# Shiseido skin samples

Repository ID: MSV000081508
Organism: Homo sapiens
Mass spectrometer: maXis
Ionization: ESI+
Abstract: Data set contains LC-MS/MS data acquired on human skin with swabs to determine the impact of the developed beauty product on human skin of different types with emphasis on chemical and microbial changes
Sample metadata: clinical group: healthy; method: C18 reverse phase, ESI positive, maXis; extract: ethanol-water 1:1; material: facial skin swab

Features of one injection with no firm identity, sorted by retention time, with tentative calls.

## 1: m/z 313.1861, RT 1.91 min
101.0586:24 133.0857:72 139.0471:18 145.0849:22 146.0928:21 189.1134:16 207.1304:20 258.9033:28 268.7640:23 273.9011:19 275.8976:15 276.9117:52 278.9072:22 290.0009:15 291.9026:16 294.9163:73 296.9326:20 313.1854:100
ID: Composition C13H29O8+; not identified further. This scan alone may not settle the call. Some main peaks are unassigned, so the spectrum may be mixed.

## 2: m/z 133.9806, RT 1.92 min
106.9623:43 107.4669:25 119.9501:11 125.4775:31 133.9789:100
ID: Likely inorganic or metal-containing ion. This scan alone may not settle the call.

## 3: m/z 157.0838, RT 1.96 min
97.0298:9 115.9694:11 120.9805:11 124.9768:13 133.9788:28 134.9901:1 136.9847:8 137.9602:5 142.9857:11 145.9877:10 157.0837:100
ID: Best ion formula, uncertain: C6H14NaO3+. This scan alone may not settle the call.

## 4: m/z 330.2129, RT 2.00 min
101.0602:10[C5H9O2+] 129.1069:10 133.0891:9 151.1003:11 164.7965:7 189.1135:8 204.0681:7 225.1336:8[C9H21O6+ loss of C4H11NO2] 226.1367:8 258.8966:7 276.9055:18 294.9201:8 296.9189:6 306.8667:7 312.9270:17 313.1879:100[C13H29O8+ loss of NH3] 314.1892:25 320.8883:6
ID: Best ion formula, uncertain: C13H32NO8+. Another ion of the same compound would help confirm this.

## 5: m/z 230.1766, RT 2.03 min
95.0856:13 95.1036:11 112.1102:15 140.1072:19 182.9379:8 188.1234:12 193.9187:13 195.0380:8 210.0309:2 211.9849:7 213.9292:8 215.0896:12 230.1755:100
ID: Composition C12H24NO3+; not identified further. This scan alone may not settle the call.

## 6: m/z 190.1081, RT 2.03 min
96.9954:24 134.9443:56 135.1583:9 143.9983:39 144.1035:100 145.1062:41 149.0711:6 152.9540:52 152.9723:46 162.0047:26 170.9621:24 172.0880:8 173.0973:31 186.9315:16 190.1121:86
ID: Best ion formula, uncertain: C8H16NO4+.

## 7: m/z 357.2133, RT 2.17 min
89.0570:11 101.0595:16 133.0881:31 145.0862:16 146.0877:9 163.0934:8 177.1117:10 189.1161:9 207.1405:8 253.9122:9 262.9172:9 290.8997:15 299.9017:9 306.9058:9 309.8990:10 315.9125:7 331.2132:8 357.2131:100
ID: Best ion formula, uncertain: C15H33O9+. This scan alone may not settle the call.

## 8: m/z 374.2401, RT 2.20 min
89.0588:7[C4H9O2+] 133.0863:9[C6H13O3+] 145.0841:18 356.8969:4 357.2125:100[C15H33O9+ loss of NH3] 358.2166:11
ID: Best ion formula, uncertain: C15H36NO9+. Another ion of the same compound would help confirm this.

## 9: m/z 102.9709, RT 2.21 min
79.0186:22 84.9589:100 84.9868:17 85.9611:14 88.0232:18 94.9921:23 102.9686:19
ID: Likely inorganic or metal-containing ion. This scan alone may not settle the call.

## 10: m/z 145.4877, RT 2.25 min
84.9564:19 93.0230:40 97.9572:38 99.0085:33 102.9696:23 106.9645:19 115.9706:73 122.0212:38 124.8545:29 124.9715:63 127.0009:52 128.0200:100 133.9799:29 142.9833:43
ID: Likely inorganic or metal-containing ion. This scan alone may not settle the call.

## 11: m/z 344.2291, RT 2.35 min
133.0870:14[C6H13O3+ from *CCOCCOCCO] 177.1126:14[C8H17O4+ from *CCOCCOCCOCCO] 283.1809:4 327.2024:100[C14H31O8+ loss of NH3] 328.2029:16 329.2082:9 344.2286:14[precursor]
ID: Likely heptaethylene glycol, OCCOCCOCCOCCOCCOCCOCCO (C14H30O8, [M+NH4]+). Likely class: Organooxygen compounds. This scan alone may not settle the call.
Chance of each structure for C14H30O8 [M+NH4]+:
  heptaethylene glycol, OCCOCCOCCOCCOCCOCCOCCO (90%)
  other (10%)

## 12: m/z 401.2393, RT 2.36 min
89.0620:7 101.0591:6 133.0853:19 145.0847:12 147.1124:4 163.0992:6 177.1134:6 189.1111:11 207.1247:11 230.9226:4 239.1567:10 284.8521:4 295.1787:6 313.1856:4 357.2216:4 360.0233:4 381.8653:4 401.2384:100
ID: Ion C17H37O10+, likely [M+H]+ of C17H36O10; structure open.

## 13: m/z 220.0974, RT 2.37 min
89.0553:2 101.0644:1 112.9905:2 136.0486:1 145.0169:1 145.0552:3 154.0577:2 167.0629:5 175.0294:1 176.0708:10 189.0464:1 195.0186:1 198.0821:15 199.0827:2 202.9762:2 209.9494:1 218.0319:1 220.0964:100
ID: Best ion formula, uncertain: C12H14NO3+. This scan alone may not settle the call.

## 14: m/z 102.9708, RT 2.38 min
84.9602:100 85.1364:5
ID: Likely inorganic or metal-containing ion. This scan alone may not settle the call.

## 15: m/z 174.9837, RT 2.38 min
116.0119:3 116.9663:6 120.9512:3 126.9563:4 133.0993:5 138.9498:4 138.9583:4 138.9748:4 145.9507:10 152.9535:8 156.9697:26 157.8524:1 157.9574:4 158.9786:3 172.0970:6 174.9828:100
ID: Likely inorganic or metal-containing ion. This scan alone may not settle the call.

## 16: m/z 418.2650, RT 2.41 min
87.0400:11 110.0686:10 133.0902:20 171.1082:9 183.1172:15[C14H15+] 207.1196:11 272.9199:10 298.2141:10 313.1913:9 320.9426:9 350.8661:9 361.3639:9 379.8874:9 380.8723:12 388.8531:10 401.2401:100[C17H37O10+ loss of NH3] 402.2441:23 410.8682:9
ID: Best ion formula, uncertain: C17H40NO10+. Likely class: Glycerolipids. This scan alone may not settle the call.

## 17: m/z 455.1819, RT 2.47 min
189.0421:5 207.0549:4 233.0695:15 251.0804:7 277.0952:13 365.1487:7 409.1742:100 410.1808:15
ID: Likely metal adduct ion.

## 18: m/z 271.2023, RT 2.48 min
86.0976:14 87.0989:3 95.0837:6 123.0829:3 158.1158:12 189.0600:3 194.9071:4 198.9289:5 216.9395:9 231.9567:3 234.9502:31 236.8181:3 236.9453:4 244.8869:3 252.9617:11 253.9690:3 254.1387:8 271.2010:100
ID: Composition C14H27N2O3+; not identified further. This scan alone may not settle the call.

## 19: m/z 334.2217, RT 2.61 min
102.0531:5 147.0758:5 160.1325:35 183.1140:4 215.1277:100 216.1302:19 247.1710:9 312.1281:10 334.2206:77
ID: Ranked ion formulas (unconfirmed): C16H32NO6+ (score 0.40, explains 46%).

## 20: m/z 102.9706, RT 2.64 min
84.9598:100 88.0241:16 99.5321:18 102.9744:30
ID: Likely inorganic or metal-containing ion. This scan alone may not settle the call.

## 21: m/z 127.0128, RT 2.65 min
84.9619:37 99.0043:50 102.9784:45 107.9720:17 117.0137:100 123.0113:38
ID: Likely inorganic or metal-containing ion. This scan alone may not settle the call.

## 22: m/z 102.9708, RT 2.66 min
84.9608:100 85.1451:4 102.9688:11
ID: Likely inorganic or metal-containing ion. This scan alone may not settle the call.

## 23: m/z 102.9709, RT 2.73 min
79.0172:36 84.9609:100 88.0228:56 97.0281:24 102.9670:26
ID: Likely inorganic or metal-containing ion. This scan alone may not settle the call.

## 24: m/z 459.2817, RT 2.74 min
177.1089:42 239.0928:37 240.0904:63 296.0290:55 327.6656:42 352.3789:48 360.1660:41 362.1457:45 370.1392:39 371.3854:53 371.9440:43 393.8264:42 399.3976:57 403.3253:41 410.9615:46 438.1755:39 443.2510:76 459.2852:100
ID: Best ion formula, uncertain: C20H43O11+. This scan alone may not settle the call. Some main peaks are unassigned, so the spectrum may be mixed.

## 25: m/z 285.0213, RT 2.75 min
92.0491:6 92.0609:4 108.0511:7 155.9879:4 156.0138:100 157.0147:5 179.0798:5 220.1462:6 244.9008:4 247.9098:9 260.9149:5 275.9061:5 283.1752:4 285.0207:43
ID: Composition C10H10ClN4O2S+; not identified further. Some main peaks are unassigned, so the spectrum may be mixed.
